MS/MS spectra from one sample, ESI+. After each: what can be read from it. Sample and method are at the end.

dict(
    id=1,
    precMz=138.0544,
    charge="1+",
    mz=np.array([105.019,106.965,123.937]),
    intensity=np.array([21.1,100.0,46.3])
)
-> Ion formula probably C7H8NO2+. Some main peaks are unassigned, so the spectrum may be mixed. Retention 1.3 min.

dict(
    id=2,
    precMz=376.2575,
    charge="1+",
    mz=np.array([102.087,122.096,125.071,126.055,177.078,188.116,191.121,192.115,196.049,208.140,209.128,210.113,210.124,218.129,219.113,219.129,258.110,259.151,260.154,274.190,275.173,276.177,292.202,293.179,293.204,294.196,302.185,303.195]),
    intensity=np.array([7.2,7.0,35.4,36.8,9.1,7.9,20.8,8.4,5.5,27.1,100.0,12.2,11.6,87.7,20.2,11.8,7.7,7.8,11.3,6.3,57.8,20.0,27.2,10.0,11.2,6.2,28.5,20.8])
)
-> Tentatively CC(C)(C)C(=O)Nc1cc(NC(=O)C(C)(C)C)cc(NC(=O)C(C)(C)C)c1 (C21H33N3O3, [M+H]+). Class: Benzene and substituted derivatives. Estimated probability 0.67. Retention 2.7 min.
Chance of each structure for C21H33N3O3 [M+H]+: 0.67 CC(C)(C)C(=O)Nc1cc(NC(=O)C(C)(C)C)cc(NC(=O)C(C)(C)C)c1; 0.33 none of these
Assigned peaks: 303.195: C19H27O3+ (C2H7N3 lost); 302.185: C17H24N3O2+ (C4H10O lost); 294.196: C19H24N3+ (C2H10O3 lost); 292.202: C16H26N3O2+ (C5H8O lost); 275.173: C16H23N2O2+; 274.190: C16H24N3O+; 219.113: C12H15N2O2+; 218.129: C12H16N3O+; 210.124: C10H16N3O2+; 210.113: C11H16NO3+; 209.128: C11H17N2O2+; 126.055: C6H8NO2+; 125.071: C6H9N2O+; 122.096: C8H12N+

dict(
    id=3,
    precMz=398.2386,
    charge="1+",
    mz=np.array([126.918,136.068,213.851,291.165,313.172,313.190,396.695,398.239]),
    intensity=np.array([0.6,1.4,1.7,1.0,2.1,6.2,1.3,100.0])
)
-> Tentatively CC(C)(C)C(=O)Nc1cc(NC(=O)C(C)(C)C)cc(NC(=O)C(C)(C)C)c1 (C21H33N3O3, [M+Na]+). Class: Benzene and substituted derivatives. Another ion of the same compound would help confirm this. Estimated probability 0.65. Retention 2.7 min.
Assigned peaks: 398.239: C21H33N3NaO3+ precursor; 291.165: C14H24N2NaO3+

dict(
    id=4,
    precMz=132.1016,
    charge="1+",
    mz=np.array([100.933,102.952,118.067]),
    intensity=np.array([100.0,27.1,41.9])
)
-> The ion is C6H14NO2+. Some main peaks are unassigned, so the spectrum may be mixed. Retention 3.1 min.

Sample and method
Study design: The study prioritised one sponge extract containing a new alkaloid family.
Method: UPLC-QTOF MS/MS, Agilent 6545
Run type: standard
Dataset: Marine Specimens Lab
Accession: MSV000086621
